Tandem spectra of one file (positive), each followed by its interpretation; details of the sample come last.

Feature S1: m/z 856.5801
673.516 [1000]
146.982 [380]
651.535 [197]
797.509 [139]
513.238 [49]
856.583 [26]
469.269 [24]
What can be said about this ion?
A weak lead: PC 40:6, C48H84NO8P, [M+Na]+. RT = 20.1 min.
Fragment ions: 146.982: C2H5NaO4P+; 513.238: C27H39NaO6P+; 797.509: C45H75NaO8P+ (C3H9N lost); 856.583: C48H84NNaO8P+ precursor

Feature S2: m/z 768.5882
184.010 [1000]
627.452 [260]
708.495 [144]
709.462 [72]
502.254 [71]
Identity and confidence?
Best ion formula, uncertain: C44H83NO7P+. This scan alone may not settle the call. Some main peaks are unassigned, so the spectrum may be mixed. RT = 20.2 min

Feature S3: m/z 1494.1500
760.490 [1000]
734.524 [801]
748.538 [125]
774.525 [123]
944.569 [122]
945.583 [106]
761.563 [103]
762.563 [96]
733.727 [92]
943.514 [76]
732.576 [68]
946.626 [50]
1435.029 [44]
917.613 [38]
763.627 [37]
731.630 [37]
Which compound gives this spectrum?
Best ion formula, uncertain: C80H164N2NaO16P2+. This ion alone may not settle the call. Some main peaks are unassigned, so the spectrum may be mixed. RT = 20.3 min

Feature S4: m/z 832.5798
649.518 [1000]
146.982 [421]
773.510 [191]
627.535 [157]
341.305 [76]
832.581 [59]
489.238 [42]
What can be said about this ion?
A weak lead: PC 38:4, C46H84NO8P, [M+Na]+. RT = 20.6 min.
Fragment ions: 146.982: C2H5NaO4P+; 341.305: C21H41O3+; 489.238: C25H39NaO6P+; 627.535: C41H71O4+; 773.510: C43H75NaO8P+ (C3H9N lost); 832.581: C46H84NNaO8P+ precursor

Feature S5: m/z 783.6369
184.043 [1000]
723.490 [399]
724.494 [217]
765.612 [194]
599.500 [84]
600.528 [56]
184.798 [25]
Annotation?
Best ion formula, uncertain: C45H88N2O6P+. This scan alone may not settle the call. RT = 20.6 min

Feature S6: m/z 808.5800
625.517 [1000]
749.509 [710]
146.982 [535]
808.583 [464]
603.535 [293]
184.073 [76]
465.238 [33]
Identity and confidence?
Best ion formula, uncertain: C44H84NNaO8P+. Class: Glycerophospholipids. RT = 21.0 min.
Fragment ions: 146.982: C2H5NaO4P+; 603.535: C39H71O4+; 749.509: C41H75NaO8P+ (C3H9N lost); 808.583: C44H84NNaO8P+ precursor

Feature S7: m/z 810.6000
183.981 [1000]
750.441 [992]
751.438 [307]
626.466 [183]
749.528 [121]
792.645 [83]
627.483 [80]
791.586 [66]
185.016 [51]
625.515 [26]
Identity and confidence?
Ion formula C46H85NO8P+; adduct and structure open. This scan alone may not settle the call. RT = 21.1 min

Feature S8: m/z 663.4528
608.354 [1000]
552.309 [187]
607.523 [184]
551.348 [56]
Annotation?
Ion formula C42H64O4P+; adduct and structure open. This scan alone may not settle the call. Some main peaks are unassigned, so the spectrum may be mixed. RT = 21.2 min

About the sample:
Organism: Homo sapiens
MS platform: LTQ Velos ETD
Study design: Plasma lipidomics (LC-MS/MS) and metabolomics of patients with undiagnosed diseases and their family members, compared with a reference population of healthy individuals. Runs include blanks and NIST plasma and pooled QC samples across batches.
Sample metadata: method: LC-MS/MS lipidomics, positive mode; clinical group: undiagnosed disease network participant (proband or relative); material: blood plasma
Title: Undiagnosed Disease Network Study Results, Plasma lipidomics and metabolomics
